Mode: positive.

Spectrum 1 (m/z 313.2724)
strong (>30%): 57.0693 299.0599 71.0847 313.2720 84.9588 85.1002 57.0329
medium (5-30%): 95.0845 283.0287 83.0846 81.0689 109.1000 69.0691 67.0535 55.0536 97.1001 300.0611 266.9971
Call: Tentatively the lipid MG 16:0 (C19H38O4, [M+H-H2O]+). Confidence 0.63. Elutes at 9.7 min.
Fragment ions: 55.0536 = C4H7+; 57.0329 = C3H5O+; 57.0693 = C4H9+; 67.0535 = C5H7+; 69.0691 = C5H9+; 71.0847 = C5H11+; 81.0689 = C6H9+; 83.0846 = C6H11+; 85.1002 = C6H13+; 95.0845 = C7H11+; 97.1001 = C7H13+; 109.1000 = C8H13+; 313.2720 = C19H37O3+ precursor

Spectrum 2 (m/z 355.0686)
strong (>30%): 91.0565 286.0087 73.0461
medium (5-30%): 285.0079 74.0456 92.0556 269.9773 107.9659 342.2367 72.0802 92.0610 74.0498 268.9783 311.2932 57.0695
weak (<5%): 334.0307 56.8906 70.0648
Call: Likely metal adduct ion. A better scan would help confirm this. Confidence 0.95. Elutes at 9.7 min.

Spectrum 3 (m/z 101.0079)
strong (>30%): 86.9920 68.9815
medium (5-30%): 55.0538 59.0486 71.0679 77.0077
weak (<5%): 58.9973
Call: Reads as magnesium adduct ion (MgC2H5O3+). Confidence 0.97. Elutes at 9.7 min.

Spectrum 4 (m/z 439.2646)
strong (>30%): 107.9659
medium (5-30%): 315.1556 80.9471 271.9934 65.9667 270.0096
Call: Composition C20H35N6O5+; not identified further. A better scan would help confirm this. Some main peaks are unassigned, so the spectrum may be mixed. Elutes at 9.7 min.

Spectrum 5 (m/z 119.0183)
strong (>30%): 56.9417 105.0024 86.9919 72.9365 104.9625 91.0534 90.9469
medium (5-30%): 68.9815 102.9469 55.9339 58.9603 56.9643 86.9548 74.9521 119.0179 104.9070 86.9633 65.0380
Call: Likely inorganic or metal-containing ion. Confidence 0.80. Elutes at 9.7 min.

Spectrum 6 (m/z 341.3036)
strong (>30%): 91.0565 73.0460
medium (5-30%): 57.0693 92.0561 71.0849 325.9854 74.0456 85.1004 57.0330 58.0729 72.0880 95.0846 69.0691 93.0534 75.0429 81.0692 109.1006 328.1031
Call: Composition C21H41O3+; not identified further. A better scan would help confirm this. Some main peaks are unassigned, so the spectrum may be mixed. Elutes at 9.7 min.

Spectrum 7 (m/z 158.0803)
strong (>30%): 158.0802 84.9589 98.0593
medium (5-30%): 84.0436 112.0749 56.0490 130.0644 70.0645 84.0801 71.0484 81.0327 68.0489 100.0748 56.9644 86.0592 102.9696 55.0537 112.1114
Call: Likely formula C7H11NO3 ([M+H]+, ion C7H12NO3+). Confidence 0.72. Elutes at 9.7 min.
Fragment ions: 55.0537 = C4H7+ loss of C3H5NO3; 56.0490 = C3H6N+ loss of C4H6O3; 68.0489 = C4H6N+ loss of C3H6O3; 70.0645 = C4H8N+ loss of C3H4O3; 71.0484 = C4H7O+ loss of C3H5NO2; 81.0327 = C5H5O+ loss of C2H7NO2; 84.0436 = C4H6NO+ loss of C3H6O2; 84.0801 = C5H10N+ loss of C2H2O3; 86.0592 = C4H8NO+ loss of C3H4O2; 98.0593 = C5H8NO+ loss of C2H4O2; 100.0748 = C5H10NO+ loss of C2H2O2; 112.0749 = C6H10NO+ loss of CH2O2; 158.0802 = C7H12NO3+ precursor

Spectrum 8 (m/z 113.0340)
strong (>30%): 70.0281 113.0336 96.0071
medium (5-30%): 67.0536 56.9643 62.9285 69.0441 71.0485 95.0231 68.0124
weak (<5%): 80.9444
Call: Tentatively Uracil, O=c1cc[nH]c(=O)[nH]1 (C4H4N2O2, [M+H]+). Confidence 0.61. Elutes at 9.7 min.
Ranked candidates for C4H4N2O2 [M+H]+: Uracil, O=c1cc[nH]c(=O)[nH]1, p=61%; other, p=39%
Fragment ions: 68.0124 = C3H2NO+ loss of CH3NO; 69.0441 = C3H5N2+ loss of CO2; 70.0281 = C3H4NO+ loss of HNCO; 95.0231 = C4H3N2O+ loss of H2O; 96.0071 = C4H2NO2+ loss of NH3; 113.0336 = C4H5N2O2+ precursor

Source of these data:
Species: Homo sapiens
Mass spectrometer: Orbitrap Fusion Lumos
Method: C18 HSS T3, positive mode
Material: plasma (NIST RM 8231 suite)
Group: suite 3 material A
Extract: cold ethanol protein precipitation
Dataset: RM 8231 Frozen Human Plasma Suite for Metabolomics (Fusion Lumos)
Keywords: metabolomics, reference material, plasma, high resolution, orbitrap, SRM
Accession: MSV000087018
